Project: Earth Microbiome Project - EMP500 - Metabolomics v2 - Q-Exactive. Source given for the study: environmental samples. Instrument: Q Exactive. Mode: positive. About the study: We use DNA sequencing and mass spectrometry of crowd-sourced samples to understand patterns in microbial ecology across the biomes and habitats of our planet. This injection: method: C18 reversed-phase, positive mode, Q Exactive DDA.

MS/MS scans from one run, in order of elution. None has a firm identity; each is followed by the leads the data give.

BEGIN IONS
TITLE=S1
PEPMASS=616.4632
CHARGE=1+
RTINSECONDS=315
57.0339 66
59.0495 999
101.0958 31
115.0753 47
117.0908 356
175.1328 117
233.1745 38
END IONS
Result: Likely PPG (10), CC(O)COC(C)COC(C)COC(C)COC(C)COC(C)COC(C)COC(C)COC(C)COC(C)CO (C30H62O11, [M+NH4]+). Class: Organooxygen compounds. Estimated probability 0.81.
Candidates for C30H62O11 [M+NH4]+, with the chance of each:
PPG (10), CC(O)COC(C)COC(C)COC(C)COC(C)COC(C)COC(C)COC(C)COC(C)COC(C)CO (0.81)
CC(O)COC(C)COC(C)COC(C)COC(C)COCC(C)OCC(C)OCC(C)OCC(C)OCC(C)O (0.06)
something else (0.13)
Peak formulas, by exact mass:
57.0339 C3H5O+
59.0495 C3H7O+
115.0753 C6H11O2+
117.0908 C6H13O2+
175.1328 C9H19O3+

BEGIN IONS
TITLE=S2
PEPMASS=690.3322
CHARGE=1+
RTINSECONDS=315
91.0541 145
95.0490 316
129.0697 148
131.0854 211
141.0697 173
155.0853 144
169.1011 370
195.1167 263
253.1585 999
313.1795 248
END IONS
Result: Ion C32H52NO15+, likely [M+NH4]+ of C32H48O15; structure open. Estimated probability 0.82.
Peak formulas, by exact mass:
91.0541 C7H7+
95.0490 C6H7O+
129.0697 C10H9+
131.0854 C10H11+
141.0697 C11H9+
155.0853 C12H11+
169.1011 C13H13+
195.1167 C15H15+
253.1585 C18H21O+
313.1795 C20H25O3+

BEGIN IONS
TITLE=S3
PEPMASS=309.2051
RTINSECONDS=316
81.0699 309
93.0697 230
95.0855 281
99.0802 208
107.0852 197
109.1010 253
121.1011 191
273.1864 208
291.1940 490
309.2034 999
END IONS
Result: Neutral losses: H2O to 291.1940. By mass alone: 121.1011 C9H13+, 109.1010 C8H13+, 107.0852 C8H11+, 99.0802 C6H11O+, 95.0855 C7H11+, 93.0697 C7H9+, 81.0699 C6H9+.

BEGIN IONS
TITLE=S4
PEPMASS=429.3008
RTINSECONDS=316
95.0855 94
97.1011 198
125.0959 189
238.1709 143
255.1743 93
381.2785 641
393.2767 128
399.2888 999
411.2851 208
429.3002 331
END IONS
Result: Tentative composition C27H41O4+. This scan alone may not settle the call. Estimated probability 0.89.
Peak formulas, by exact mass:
95.0855 C7H11+
97.1011 C7H13+
125.0959 C8H13O+
238.1709 C18H22+•
255.1743 C18H23O+
381.2785 C26H37O2+ (loss of CH4O2)
399.2888 C26H39O3+ (loss of CH2O)
429.3002 precursor

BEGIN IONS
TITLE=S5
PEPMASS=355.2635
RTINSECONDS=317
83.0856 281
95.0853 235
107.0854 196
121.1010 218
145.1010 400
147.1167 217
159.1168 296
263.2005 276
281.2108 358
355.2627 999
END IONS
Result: Tentative composition C24H35O2+. Estimated probability 0.84.
Peak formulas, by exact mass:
83.0856 C6H11+
95.0853 C7H11+
107.0854 C8H11+
121.1010 C9H13+
145.1010 C11H13+
147.1167 C11H15+
159.1168 C12H15+
263.2005 C17H27O2+ (loss of C7H8)
355.2627 precursor

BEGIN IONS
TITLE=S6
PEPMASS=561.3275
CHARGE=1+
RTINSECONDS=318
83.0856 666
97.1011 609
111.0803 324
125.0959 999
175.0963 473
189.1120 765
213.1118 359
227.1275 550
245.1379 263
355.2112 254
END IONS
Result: Tentative composition C28H49O11+.
Peak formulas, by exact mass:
83.0856 C6H11+
97.1011 C7H13+
111.0803 C7H11O+
125.0959 C8H13O+
175.0963 C8H15O4+
189.1120 C9H17O4+
213.1118 C11H17O4+
227.1275 C12H19O4+
245.1379 C12H21O5+
355.2112 C19H31O6+

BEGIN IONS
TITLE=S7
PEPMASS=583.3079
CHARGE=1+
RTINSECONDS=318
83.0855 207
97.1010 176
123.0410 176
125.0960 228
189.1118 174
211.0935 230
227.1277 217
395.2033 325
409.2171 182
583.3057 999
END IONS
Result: Tentative composition C28H48NaO11+. Estimated probability 0.57.
Peak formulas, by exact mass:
83.0855 C6H11+
97.1010 C7H13+
123.0410 C5H8NaO2+
125.0960 C8H13O+
189.1118 C9H17O4+
211.0935 C9H16NaO4+
227.1277 C12H19O4+
395.2033 C19H32NaO7+
583.3057 precursor

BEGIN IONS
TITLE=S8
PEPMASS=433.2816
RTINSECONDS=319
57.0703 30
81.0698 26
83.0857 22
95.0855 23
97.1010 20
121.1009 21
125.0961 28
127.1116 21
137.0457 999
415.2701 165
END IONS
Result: Tentative composition C23H37N4O4+. Estimated probability 0.54.
Peak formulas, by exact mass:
137.0457 C5H5N4O+
415.2701 C23H35N4O3+ (loss of H2O)

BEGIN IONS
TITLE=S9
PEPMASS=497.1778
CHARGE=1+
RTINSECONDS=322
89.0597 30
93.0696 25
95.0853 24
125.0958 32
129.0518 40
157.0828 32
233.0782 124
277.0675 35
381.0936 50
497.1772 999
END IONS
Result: Tentative composition C25H30NaO9+. Estimated probability 0.80.
Peak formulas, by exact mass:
89.0597 C4H9O2+
93.0696 C7H9+
95.0853 C7H11+
125.0958 C8H13O+
129.0518 C4H10NaO3+
157.0828 C6H14NaO3+
233.0782 C11H14NaO4+
277.0675 C12H14NaO6+
381.0936 C19H18NaO7+
497.1772 precursor

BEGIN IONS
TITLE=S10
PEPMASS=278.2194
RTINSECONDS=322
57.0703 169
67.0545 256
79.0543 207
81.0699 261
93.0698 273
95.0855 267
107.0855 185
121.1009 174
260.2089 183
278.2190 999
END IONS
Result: Composition C18H29O2+; not identified further. The selected precursor is its M+1 isotope peak. Estimated probability 0.97.

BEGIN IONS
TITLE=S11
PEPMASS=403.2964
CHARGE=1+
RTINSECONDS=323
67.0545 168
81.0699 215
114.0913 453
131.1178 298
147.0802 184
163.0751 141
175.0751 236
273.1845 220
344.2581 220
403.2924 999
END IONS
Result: By mass alone: 131.1178 C6H15N2O+, 114.0913 C6H12NO+, 81.0699 C6H9+, 67.0545 C5H7+. Ranked ion formulas (unconfirmed): C24H39N2O3+ (score 0.18, explains 96%).

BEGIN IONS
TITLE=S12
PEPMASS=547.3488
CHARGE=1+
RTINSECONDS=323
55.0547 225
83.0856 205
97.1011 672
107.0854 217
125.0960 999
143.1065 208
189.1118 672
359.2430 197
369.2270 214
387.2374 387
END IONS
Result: Ion C28H51O10+, likely [M+H]+ of C28H50O10; structure open. Estimated probability 0.83.
Peak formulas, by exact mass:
55.0547 C4H7+
83.0856 C6H11+
97.1011 C7H13+
107.0854 C8H11+
125.0960 C8H13O+
143.1065 C8H15O2+
189.1118 C9H17O4+
359.2430 C19H35O6+
369.2270 C20H33O6+
387.2374 C20H35O7+

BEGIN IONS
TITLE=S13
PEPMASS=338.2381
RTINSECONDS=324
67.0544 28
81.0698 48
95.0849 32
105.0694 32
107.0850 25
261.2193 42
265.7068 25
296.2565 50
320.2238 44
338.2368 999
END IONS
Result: Tentative composition C18H34NaO4+. The selected precursor is its M+1 isotope peak. Estimated probability 0.68.

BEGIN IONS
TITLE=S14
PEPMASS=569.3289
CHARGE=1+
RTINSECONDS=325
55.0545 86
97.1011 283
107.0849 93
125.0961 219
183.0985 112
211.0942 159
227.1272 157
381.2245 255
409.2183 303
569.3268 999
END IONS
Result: Tentative composition C28H50NaO10+.
Peak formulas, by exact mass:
55.0545 C4H7+
97.1011 C7H13+
107.0849 C8H11+
125.0961 C8H13O+
183.0985 C8H16NaO3+
211.0942 C9H16NaO4+
227.1272 C12H19O4+
381.2245 C19H34NaO6+
409.2183 C20H34NaO7+
569.3268 precursor

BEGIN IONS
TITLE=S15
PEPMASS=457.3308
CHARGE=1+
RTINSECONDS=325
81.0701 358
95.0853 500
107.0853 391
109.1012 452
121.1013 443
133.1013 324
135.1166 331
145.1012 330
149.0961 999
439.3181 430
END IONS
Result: By mass alone: 149.0961 C10H13O+, 145.1012 C11H13+, 135.1166 C10H15+, 133.1013 C10H13+, 121.1013 C9H13+, 109.1012 C8H13+, 107.0853 C8H11+, 95.0853 C7H11+, 81.0701 C6H9+.

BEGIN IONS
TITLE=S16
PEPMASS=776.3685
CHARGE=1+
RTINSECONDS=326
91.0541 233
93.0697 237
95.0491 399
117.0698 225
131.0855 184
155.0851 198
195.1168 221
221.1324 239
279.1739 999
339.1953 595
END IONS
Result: Ion C36H58NO17+, likely [M+NH4]+ of C36H54O17; structure open. Estimated probability 0.85.
Peak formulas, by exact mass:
91.0541 C7H7+
93.0697 C7H9+
95.0491 C6H7O+
117.0698 C9H9+
131.0855 C10H11+
155.0851 C12H11+
195.1168 C15H15+
221.1324 C17H17+
279.1739 C20H23O+
339.1953 C22H27O3+

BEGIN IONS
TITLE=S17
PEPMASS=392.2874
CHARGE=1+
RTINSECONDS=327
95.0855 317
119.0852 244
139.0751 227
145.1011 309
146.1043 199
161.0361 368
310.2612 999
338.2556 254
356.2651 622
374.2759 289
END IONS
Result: Neutral losses: H2O to 374.2759, 2 H2O to 356.2651, 3 H2O to 338.2556. By mass alone: 145.1011 C11H13+, 119.0852 C9H11+, 95.0855 C7H11+.

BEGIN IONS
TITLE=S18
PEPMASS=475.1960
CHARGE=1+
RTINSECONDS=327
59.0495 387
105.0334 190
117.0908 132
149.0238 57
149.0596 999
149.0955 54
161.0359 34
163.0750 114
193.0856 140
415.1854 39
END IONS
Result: Ion C25H31O9+, likely [M+H]+ of C25H30O9; structure open. This scan alone may not settle the call. Estimated probability 0.72.
Candidates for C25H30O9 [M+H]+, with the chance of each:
O=C(OCCOCCOCCOCCOCCOC(=O)c1ccccc1)C(=O)c1ccccc1 (0.12)
something else (0.88)
Peak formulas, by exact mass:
59.0495 C3H7O+
105.0334 C7H5O+
117.0908 C6H13O2+
149.0238 C8H5O3+
149.0596 C9H9O2+
149.0955 C10H13O+
163.0750 C10H11O2+
193.0856 C11H13O3+

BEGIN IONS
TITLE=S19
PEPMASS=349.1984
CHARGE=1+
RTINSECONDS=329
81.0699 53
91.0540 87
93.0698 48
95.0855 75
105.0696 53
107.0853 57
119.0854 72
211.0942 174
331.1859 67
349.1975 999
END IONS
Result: Ion C18H30NaO5+, likely [M+Na]+ of C18H30O5; structure open. This scan alone may not settle the call. Estimated probability 0.82.
Peak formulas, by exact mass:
81.0699 C6H9+
91.0540 C7H7+
93.0698 C7H9+
95.0855 C7H11+
105.0696 C8H9+
107.0853 C8H11+
119.0854 C9H11+
211.0942 C9H16NaO4+
349.1975 precursor

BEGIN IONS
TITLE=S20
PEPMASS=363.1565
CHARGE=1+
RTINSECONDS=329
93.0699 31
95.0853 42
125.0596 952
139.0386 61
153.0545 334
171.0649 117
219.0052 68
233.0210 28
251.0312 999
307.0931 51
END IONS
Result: Ion C16H28O7P+, likely [M+H]+ of C16H27O7P; structure open. Estimated probability 0.75.
Peak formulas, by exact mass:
95.0853 C7H11+
125.0596 C7H9O2+
139.0386 C7H7O3+
153.0545 C8H9O3+
171.0649 C8H11O4+
219.0052 C7H8O6P+
251.0312 C8H12O7P+
307.0931 C12H20O7P+ (loss of C4H8)

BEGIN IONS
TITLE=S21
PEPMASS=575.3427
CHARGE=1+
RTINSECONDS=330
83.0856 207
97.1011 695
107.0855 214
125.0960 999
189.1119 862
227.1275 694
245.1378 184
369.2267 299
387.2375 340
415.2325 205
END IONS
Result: Tentative composition C29H51O11+.
Peak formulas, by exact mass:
83.0856 C6H11+
97.1011 C7H13+
107.0855 C8H11+
125.0960 C8H13O+
189.1119 C9H17O4+
227.1275 C12H19O4+
245.1378 C12H21O5+
369.2267 C20H33O6+
387.2375 C20H35O7+
415.2325 C21H35O8+

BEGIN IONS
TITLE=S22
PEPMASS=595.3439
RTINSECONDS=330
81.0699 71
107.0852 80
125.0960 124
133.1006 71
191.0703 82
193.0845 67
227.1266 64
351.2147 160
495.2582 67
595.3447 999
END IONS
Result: Ion C30H52NaO10+, likely [M+Na]+ of C30H52O10; structure open. This scan alone may not settle the call. Estimated probability 0.85.
Peak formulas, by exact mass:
81.0699 C6H9+
107.0852 C8H11+
125.0960 C8H13O+
133.1006 C10H13+
191.0703 C11H11O3+
227.1266 C12H19O4+
351.2147 C18H32NaO5+
595.3447 precursor

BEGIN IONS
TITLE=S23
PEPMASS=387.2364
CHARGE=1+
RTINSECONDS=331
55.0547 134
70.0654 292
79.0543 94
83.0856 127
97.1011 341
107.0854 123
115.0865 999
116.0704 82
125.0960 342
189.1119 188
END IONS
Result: By mass alone: 125.0960 C8H13O+, 116.0704 C5H10NO2+, 115.0865 C5H11N2O+, 107.0854 C8H11+, 97.1011 C7H13+, 83.0856 C6H11+, 79.0543 C6H7+, 70.0654 C4H8N+.

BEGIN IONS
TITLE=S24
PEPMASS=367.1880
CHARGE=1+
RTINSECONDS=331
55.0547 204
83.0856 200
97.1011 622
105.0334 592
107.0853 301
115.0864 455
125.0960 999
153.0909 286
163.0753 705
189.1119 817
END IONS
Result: Ion C16H32O7P+, likely [M+H]+ of C16H31O7P; structure open. This scan alone may not settle the call. Estimated probability 0.86.
Peak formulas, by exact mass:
55.0547 C4H7+
83.0856 C6H11+
97.1011 C7H13+
105.0334 C7H5O+
107.0853 C8H11+
125.0960 C8H13O+
153.0909 C9H13O2+
163.0753 C10H11O2+
189.1119 C9H17O4+

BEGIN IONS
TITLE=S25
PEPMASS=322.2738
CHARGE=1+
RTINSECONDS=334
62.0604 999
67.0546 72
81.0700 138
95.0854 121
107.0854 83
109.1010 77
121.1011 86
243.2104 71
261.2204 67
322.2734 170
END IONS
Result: A weak lead: NAE 18:3, C20H35NO2, [M+H]+. Estimated probability 0.98.
Peak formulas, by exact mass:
62.0604 C2H8NO+
67.0546 C5H7+
81.0700 C6H9+
95.0854 C7H11+
107.0854 C8H11+
109.1010 C8H13+
121.1011 C9H13+
243.2104 C18H27+ (loss of C2H9NO2)
261.2204 C18H29O+ (loss of C2H7NO)
322.2734 precursor

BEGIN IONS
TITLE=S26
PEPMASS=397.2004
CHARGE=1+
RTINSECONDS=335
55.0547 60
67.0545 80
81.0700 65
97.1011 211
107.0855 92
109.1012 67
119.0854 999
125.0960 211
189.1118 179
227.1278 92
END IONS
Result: Composition C24H29O5+; not identified further. This scan alone may not settle the call. Estimated probability 0.94.
Candidates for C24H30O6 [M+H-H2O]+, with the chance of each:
Dimethyldibenzylidene sorbitol, Cc1ccc(C2OC3COC(c4ccc(C)c(C)c4)OC3C(C(O)CO)O2)cc1C (0.17)
Cc1ccc(C)c(C2OC3COC(c4cc(C)ccc4C)OC3C(C(O)CO)O2)c1 (0.06)
something else (0.77)
Peak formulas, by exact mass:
55.0547 C4H7+
67.0545 C5H7+
81.0700 C6H9+
97.1011 C7H13+
107.0855 C8H11+
109.1012 C8H13+
119.0854 C9H11+
125.0960 C8H13O+
189.1118 C9H17O4+
227.1278 C12H19O4+

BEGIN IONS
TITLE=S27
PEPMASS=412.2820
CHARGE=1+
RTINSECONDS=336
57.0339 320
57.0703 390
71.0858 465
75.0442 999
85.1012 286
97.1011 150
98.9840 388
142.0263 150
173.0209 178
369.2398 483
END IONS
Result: Likely the lipid LPE O-14:0 (C19H42NO6P, [M+H]+). Estimated probability 0.74.
Peak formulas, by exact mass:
57.0339 C3H5O+
57.0703 C4H9+
71.0858 C5H11+
75.0442 C3H7O2+
85.1012 C6H13+
97.1011 C7H13+
98.9840 H4O4P+
142.0263 C2H9NO4P+
173.0209 C3H10O6P+
369.2398 C17H38O6P+ (loss of C2H5N)

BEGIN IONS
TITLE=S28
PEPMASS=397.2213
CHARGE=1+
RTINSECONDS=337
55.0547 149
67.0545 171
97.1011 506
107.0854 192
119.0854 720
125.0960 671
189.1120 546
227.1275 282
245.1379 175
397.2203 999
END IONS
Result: Tentative composition C21H33O7+. Another ion of the same compound would help confirm this. Estimated probability 0.63.
Peak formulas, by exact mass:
55.0547 C4H7+
67.0545 C5H7+
97.1011 C7H13+
107.0854 C8H11+
119.0854 C9H11+
125.0960 C8H13O+
189.1120 C9H17O4+
227.1275 C12H19O4+
245.1379 C12H21O5+
397.2203 precursor

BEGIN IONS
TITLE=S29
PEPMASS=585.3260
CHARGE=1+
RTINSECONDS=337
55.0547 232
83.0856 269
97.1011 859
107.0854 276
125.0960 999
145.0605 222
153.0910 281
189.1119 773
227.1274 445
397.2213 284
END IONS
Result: Tentative composition C30H49O11+.
Peak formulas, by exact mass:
55.0547 C4H7+
83.0856 C6H11+
97.1011 C7H13+
107.0854 C8H11+
125.0960 C8H13O+
153.0910 C9H13O2+
189.1119 C9H17O4+
227.1274 C12H19O4+
397.2213 C21H33O7+

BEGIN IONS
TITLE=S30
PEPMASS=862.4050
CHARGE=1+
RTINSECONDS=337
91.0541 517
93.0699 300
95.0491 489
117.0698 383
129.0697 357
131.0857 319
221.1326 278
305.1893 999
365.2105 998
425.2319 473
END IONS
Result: By mass alone: 131.0857 C10H11+, 129.0697 C10H9+, 117.0698 C9H9+, 95.0491 C6H7O+, 93.0699 C7H9+, 91.0541 C7H7+.

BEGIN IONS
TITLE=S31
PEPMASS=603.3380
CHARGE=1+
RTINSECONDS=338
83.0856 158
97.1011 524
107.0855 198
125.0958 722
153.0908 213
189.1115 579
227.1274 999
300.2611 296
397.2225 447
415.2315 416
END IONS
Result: Tentative composition C30H51O12+.
Peak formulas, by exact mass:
83.0856 C6H11+
97.1011 C7H13+
107.0855 C8H11+
125.0958 C8H13O+
153.0908 C9H13O2+
189.1115 C9H17O4+
227.1274 C12H19O4+
397.2225 C21H33O7+
415.2315 C21H35O8+

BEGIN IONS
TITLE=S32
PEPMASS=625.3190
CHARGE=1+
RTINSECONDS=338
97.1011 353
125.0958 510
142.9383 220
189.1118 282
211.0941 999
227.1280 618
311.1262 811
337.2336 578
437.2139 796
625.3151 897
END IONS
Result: By mass alone: 125.0958 C8H13O+, 97.1011 C7H13+.

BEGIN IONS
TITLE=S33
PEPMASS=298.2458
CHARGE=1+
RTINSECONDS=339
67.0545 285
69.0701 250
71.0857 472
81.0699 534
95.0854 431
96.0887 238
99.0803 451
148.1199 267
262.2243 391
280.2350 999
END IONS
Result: Composition C18H33O3+; not identified further. The selected precursor is its M+1 isotope peak. Estimated probability 0.98.

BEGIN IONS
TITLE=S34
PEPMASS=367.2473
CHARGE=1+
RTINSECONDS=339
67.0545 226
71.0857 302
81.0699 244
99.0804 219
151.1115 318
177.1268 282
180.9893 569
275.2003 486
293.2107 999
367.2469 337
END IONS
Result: Tentative composition C21H35O5+. Estimated probability 0.54.
Peak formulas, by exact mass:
67.0545 C5H7+
71.0857 C5H11+
81.0699 C6H9+
99.0804 C6H11O+
151.1115 C10H15O+
177.1268 C12H17O+
275.2003 C18H27O2+ (loss of C3H8O3)
293.2107 C18H29O3+ (loss of C3H6O2)
367.2469 precursor
